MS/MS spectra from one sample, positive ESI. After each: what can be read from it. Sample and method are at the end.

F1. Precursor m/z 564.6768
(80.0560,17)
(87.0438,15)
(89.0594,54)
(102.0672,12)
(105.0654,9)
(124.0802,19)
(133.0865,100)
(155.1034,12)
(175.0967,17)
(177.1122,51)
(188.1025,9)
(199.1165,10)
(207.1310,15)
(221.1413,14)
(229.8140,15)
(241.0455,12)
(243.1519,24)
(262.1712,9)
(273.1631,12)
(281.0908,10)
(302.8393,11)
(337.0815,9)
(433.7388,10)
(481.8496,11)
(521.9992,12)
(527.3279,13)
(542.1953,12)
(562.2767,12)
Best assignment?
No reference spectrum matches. No confident formula. Small ions: 133.0865 C6H13O3+, 105.0654 C3H9N2O2+, 89.0594 C4H9O2+, 87.0438 C4H7O2+. Possible markers: 133.0865 (polyethylene glycol unit), 89.0594 (polyethylene glycol unit). Eluted at 234 s.

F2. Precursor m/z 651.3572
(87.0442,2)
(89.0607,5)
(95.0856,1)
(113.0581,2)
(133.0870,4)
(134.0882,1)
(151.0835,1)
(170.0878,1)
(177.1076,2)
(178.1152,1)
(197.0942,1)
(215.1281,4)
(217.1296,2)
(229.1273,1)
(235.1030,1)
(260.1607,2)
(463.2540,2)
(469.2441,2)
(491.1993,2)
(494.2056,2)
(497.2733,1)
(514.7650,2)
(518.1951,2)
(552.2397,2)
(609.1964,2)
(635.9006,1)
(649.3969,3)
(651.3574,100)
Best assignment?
Tentative composition C29H56NaO14+. This ion alone may not settle the call. Eluted at 235 s.

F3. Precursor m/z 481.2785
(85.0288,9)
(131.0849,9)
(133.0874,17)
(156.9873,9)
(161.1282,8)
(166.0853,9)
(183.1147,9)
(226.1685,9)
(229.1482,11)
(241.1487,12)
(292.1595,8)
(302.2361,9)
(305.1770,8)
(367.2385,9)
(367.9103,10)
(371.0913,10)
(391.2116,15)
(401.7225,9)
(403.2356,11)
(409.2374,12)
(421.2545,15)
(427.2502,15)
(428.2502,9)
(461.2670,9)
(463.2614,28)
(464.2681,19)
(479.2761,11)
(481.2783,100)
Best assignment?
Tentative composition C26H41O8+. A better scan would help confirm this. Eluted at 232 s.

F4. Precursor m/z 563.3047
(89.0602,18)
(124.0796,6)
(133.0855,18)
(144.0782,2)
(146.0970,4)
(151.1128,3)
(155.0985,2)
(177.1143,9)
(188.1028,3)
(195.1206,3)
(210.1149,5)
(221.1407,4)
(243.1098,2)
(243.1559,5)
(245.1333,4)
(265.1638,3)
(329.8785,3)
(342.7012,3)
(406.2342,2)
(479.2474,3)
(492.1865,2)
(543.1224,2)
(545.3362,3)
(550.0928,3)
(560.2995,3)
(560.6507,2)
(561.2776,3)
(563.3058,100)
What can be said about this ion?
Tentative composition C27H47O12+. A better scan would help confirm this. Eluted at 232 s.

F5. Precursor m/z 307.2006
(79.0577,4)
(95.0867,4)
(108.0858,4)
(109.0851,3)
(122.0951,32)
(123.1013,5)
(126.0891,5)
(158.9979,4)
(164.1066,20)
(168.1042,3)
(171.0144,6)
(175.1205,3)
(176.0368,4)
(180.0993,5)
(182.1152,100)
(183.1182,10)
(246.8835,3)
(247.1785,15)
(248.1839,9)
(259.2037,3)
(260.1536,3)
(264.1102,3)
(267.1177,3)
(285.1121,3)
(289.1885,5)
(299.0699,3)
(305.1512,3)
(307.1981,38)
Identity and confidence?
Tentative composition C17H27N2O3+. A better scan would help confirm this. Eluted at 234 s.

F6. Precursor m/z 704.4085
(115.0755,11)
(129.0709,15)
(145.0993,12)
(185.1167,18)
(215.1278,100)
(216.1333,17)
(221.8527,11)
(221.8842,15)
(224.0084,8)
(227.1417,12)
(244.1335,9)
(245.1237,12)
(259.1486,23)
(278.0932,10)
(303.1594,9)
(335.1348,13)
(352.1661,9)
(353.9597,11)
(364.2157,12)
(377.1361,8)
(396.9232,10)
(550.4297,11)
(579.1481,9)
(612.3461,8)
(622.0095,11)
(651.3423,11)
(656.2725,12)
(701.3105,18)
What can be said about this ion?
Tentative composition C31H62NO16+. This spectrum alone may not be enough to confirm it. (p = 0.57). Eluted at 240 s.
Candidates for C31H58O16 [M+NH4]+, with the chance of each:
  O=C(O)CCCCCCCC(=O)OCCOCCOCCOCCOCCOCCOCCOCCOCCOCCOCC(=O)O (in silico), p=0.12
  not listed, p=0.88

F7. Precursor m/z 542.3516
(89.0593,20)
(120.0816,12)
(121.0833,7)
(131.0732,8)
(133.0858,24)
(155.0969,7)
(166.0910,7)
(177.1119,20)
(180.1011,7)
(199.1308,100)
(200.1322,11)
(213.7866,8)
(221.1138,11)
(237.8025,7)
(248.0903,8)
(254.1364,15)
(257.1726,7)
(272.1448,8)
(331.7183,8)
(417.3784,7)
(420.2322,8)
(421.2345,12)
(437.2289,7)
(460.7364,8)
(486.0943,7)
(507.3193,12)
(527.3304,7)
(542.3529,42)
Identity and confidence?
Tentative composition C25H52NO11+. A better scan would help confirm this. Eluted at 244 s.

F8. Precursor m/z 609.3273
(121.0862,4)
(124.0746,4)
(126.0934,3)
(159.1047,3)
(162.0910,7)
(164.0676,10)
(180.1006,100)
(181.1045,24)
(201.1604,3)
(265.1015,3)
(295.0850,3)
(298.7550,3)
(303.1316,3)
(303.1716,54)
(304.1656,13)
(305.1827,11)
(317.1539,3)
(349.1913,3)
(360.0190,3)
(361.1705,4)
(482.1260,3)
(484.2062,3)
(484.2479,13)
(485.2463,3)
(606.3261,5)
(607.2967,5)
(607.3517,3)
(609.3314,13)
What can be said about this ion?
Assigned ions: 484.2479 C31H34NO4+, 304.1656 C16H22N3O3+, 180.1006 C10H14NO2+. Ion C33H45N4O7+, likely [M+H]+ of C33H44N4O7; structure open. (p = 0.83). Eluted at 242 s.
Candidates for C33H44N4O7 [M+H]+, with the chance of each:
  CCC1=C(C)C(Cc2[nH]c(Cc3[nH]c(CC4NC(=O)C(C)=C4CCO)c(C)c3CCC(=O)O)c(CCC(=O)O)c2C)NC1=O, p=0.30
  CC=C1C(=O)NC(Cc2[nH]c(Cc3[nH]c(=CC4NC(=O)C(C)C4CC)c(=CO)c3CCC(=O)O)c(CCC(=O)O)c2C)C1C, p=0.04
  CCC1C(=O)NC(Cc2[nH]c(Cc3[nH]c(C=C4NC(=O)C(C)C4CC)c(C)c3CCC(=O)O)c(CCC(=O)O)c2C)C1=CO, p=0.04
  not listed, p=0.62

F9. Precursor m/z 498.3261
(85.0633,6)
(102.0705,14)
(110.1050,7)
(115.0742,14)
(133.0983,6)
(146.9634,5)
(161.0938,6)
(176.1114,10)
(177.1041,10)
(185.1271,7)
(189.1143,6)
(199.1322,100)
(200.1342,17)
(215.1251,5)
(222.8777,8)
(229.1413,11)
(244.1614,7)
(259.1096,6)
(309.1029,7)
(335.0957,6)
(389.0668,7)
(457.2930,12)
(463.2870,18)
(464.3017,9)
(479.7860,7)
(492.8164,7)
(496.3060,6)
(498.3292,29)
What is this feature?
Tentative composition C23H48NO10+. A better scan would help confirm this. (p = 0.77). Eluted at 243 s.

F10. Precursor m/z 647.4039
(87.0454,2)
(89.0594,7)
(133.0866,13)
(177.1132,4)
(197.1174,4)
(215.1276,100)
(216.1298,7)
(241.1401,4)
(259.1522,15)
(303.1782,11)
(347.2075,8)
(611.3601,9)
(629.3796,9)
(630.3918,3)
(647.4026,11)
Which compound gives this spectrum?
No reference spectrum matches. No confident formula. Small ions: 133.0866 C6H13O3+, 89.0594 C4H9O2+. Eluted at 236 s.

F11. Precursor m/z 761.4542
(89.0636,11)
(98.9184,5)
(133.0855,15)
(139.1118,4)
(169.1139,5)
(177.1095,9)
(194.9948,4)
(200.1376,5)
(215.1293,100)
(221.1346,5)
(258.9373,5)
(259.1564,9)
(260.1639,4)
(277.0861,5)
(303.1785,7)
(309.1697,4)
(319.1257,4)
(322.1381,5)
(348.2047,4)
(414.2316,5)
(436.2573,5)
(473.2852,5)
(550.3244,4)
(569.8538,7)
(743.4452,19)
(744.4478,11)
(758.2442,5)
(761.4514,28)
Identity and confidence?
Composition C35H69O17+; not identified further. A better scan would help confirm this. Eluted at 242 s.

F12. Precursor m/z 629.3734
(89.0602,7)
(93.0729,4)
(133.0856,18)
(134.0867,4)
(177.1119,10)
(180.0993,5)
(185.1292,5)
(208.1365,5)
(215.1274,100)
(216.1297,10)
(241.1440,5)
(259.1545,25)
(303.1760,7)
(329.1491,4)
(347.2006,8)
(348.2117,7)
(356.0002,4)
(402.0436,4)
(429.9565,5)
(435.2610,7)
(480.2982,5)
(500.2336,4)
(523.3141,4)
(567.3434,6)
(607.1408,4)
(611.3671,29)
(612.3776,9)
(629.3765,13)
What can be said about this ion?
Ion C29H57O14+, likely [M+H]+ of C29H56O14; structure open. A better scan would help confirm this. (p = 0.71). Eluted at 236 s.
Candidates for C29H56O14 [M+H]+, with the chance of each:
  C#CCOCCOCCOCCOCCOCCOCCOCCOCCOCCOCCOCCOCCOCCO, p=0.35
  not listed, p=0.65

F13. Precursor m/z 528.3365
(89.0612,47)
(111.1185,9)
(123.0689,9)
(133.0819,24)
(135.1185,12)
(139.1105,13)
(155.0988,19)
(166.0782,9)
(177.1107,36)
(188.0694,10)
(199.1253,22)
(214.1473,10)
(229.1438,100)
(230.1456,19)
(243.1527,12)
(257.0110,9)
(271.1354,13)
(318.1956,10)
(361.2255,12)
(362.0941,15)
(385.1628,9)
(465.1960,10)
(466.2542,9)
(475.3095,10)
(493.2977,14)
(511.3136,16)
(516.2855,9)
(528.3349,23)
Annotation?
Tentative composition C24H50NO11+. A better scan would help confirm this. Eluted at 244 s.

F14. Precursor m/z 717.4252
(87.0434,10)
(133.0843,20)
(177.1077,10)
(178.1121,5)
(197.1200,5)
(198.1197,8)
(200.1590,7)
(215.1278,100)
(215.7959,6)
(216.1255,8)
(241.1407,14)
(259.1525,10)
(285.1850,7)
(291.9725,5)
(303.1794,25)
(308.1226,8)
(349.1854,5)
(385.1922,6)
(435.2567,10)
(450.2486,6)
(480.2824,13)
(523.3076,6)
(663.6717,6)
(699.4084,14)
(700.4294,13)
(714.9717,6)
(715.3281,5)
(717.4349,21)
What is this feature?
Ion C33H65O16+, likely [M+H]+ of C33H64O16; structure open. A better scan would help confirm this. (p = 0.88). Eluted at 240 s.
Candidates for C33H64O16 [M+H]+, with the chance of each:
  O=C(O)CCCCCCCC(=O)OCCOCCOCCOCCOCCOCCOCCOCCOCCOCCOCCOCCO (in silico), p=0.07
  O=C(CCCCCCCC(=O)OCCOCCOCCOCCOCCOCCO)OCCOCCOCCOCCOCCOCCO (in silico), p=0.03
  not listed, p=0.90

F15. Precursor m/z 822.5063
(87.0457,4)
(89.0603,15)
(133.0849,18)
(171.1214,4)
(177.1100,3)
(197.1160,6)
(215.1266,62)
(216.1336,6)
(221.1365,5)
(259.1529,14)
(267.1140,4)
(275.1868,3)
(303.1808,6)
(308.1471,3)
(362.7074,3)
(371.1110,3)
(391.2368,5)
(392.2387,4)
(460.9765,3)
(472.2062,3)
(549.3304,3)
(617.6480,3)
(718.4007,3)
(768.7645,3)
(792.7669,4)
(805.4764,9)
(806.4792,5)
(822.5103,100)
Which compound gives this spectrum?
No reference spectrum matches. No confident formula. Precursor loses NH3 to 805.4764. Small ions: 89.0603 C4H9O2+. Possible markers: 89.0603 (polyethylene glycol unit). Eluted at 244 s.

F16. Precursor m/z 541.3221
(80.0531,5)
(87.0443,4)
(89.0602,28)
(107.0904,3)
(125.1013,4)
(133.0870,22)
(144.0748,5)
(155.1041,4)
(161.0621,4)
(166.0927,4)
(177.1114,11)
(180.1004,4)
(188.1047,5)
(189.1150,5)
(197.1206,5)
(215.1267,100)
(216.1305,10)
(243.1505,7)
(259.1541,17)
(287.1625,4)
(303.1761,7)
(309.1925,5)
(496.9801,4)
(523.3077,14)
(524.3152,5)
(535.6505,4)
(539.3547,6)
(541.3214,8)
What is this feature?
Ion C25H49O12+, likely [M+H]+ of C25H48O12; structure open. A better scan would help confirm this. (p = 0.90). Eluted at 231 s.
Candidates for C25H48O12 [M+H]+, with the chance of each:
  O=C(O)CCCCCCCC(=O)OCCOCCOCCOCCOCCOCCOCCOCCO (in silico), p=0.15
  not listed, p=0.85

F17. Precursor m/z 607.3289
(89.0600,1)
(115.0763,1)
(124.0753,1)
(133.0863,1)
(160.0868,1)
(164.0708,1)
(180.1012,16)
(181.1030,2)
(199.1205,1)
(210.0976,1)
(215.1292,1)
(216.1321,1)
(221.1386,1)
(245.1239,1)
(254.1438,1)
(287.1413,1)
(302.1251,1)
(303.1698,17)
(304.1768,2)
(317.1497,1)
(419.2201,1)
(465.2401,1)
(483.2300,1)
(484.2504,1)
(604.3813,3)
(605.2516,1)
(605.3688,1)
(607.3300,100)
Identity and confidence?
Tentative composition C29H51O13+. A better scan would help confirm this. Eluted at 233 s.

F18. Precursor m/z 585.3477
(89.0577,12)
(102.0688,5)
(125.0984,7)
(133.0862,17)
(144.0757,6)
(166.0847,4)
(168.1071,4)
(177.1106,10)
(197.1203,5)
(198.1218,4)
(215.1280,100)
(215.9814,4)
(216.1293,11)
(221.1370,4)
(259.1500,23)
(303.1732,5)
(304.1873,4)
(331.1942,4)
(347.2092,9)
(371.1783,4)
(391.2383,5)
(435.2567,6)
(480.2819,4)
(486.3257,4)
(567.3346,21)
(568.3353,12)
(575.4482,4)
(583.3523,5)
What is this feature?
Ion C27H53O13+, likely [M+H]+ of C27H52O13; structure open. A better scan would help confirm this. (p = 0.77). Eluted at 233 s.
Candidates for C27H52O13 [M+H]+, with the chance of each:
  C#CCOCCOCCOCCOCCOCCOCCOCCOCCOCCOCCOCCOCCO, p=0.35
  not listed, p=0.65

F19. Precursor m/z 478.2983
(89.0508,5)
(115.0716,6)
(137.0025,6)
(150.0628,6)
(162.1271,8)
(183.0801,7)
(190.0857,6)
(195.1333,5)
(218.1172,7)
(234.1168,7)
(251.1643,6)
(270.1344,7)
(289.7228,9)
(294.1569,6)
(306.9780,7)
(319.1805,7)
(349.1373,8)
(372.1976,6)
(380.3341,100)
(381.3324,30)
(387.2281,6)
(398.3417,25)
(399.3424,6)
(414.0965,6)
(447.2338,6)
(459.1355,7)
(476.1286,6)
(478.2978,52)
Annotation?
Assigned ions: 398.3417 C27H44NO+, 218.1172 C13H16NO2+, 183.0801 C13H11O+, 162.1271 C11H16N+. Tentative composition C27H44NO4S+. Eluted at 237 s.

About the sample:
Organism: Homo sapiens
Instrument: maXis
Study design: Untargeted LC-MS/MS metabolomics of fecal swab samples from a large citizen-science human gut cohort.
Clinical group: healthy
Material: feces
Extract: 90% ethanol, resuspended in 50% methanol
Study: AmericanGut3K dataset
